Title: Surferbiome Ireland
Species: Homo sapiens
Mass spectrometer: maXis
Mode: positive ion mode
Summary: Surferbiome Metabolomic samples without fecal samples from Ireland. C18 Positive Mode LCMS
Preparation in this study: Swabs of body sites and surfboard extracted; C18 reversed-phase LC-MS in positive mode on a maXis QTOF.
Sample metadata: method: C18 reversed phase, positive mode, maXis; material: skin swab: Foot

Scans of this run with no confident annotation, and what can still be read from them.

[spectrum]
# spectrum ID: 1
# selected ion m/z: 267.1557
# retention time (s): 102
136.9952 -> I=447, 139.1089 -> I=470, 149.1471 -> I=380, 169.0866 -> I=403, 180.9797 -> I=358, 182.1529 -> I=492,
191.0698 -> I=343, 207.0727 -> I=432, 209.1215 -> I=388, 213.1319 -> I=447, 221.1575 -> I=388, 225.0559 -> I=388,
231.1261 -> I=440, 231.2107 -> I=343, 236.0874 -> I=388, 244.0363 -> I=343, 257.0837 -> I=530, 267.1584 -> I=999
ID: Best ion formula, uncertain: C13H24NaO4+. A better scan would help confirm this. Some main peaks are unassigned, so the spectrum may be mixed.

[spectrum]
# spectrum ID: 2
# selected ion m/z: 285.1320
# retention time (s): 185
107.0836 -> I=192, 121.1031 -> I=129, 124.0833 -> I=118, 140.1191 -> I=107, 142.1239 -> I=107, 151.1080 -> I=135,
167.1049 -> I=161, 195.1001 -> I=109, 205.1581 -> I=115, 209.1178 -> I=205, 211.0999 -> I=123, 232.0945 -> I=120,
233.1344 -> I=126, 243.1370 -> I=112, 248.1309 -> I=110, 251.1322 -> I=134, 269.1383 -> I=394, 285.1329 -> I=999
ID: Best ion formula, uncertain: C12H22NaO6+. A better scan would help confirm this.

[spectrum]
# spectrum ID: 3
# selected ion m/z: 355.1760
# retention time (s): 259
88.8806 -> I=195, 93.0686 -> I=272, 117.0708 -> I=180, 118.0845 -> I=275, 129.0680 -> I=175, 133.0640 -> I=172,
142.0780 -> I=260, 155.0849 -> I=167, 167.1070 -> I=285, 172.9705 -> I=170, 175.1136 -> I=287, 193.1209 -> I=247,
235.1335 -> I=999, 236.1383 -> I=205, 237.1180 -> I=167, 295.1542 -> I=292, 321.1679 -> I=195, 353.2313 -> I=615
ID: Best ion formula, uncertain: C18H27O7+.

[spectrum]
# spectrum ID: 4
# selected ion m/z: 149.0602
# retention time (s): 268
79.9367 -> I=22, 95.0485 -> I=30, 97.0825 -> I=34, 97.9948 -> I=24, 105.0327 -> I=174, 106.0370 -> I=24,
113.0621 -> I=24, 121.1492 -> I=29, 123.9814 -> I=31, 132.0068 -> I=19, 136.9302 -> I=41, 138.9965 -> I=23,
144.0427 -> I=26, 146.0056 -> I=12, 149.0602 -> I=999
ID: Ion C9H9O2+, likely [M+H]+ of C9H8O2; structure open.

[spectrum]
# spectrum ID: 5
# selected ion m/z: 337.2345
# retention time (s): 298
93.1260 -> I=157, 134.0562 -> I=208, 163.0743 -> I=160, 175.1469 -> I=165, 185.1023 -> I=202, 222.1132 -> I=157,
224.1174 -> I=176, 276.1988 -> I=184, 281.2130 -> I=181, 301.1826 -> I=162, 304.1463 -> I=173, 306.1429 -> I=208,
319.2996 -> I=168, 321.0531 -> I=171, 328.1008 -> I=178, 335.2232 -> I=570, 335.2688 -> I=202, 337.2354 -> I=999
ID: No confident match or formula.

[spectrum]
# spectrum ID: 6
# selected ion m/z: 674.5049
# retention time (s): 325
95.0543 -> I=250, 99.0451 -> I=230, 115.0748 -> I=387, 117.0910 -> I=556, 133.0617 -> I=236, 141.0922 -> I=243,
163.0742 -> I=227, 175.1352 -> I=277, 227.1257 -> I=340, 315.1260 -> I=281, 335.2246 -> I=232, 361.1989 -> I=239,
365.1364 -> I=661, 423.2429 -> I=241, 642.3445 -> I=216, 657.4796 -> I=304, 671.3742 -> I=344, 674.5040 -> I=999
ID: Mass differences fit NH3 to 657.4796. Low-mass fragments fit 99.0451 C5H7O2+.

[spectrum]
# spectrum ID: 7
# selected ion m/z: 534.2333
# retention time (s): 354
85.1096 -> I=107, 91.0753 -> I=94 = C4H11O2+, 100.0844 -> I=87, 149.0592 -> I=999 = C9H9O2+, 150.0600 -> I=131, 167.1047 -> I=88,
193.0868 -> I=363 = C11H13O3+, 194.0932 -> I=92, 227.1264 -> I=107 = C12H19O4+, 307.1200 -> I=700 = C19H17NO3+•, 308.1234 -> I=129, 308.1882 -> I=92,
335.7132 -> I=97, 350.6855 -> I=88, 351.1416 -> I=141 = C18H23O7+, 499.2960 -> I=122, 518.2059 -> I=103, 531.3640 -> I=113
ID: The ion is C27H36NO10+. Likely class: Benzene and substituted derivatives. A better scan would help confirm this. Confidence 0.94.

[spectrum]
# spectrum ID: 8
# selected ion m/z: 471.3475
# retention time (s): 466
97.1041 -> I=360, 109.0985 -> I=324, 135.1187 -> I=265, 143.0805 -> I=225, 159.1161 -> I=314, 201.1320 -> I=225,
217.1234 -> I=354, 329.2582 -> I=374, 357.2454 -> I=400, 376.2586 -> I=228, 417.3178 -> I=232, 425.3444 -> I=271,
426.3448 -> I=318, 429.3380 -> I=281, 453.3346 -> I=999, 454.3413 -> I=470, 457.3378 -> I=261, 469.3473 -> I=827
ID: The ion is C30H47O4+. Some main peaks are unassigned, so the spectrum may be mixed.

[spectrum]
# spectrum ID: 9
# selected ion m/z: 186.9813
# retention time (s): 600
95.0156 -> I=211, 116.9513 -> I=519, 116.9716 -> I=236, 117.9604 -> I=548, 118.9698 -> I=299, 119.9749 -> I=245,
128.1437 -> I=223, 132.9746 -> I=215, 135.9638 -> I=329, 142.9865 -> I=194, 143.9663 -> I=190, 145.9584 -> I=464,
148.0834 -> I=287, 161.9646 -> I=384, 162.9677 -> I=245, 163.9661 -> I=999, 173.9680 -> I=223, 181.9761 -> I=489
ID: Unknown.
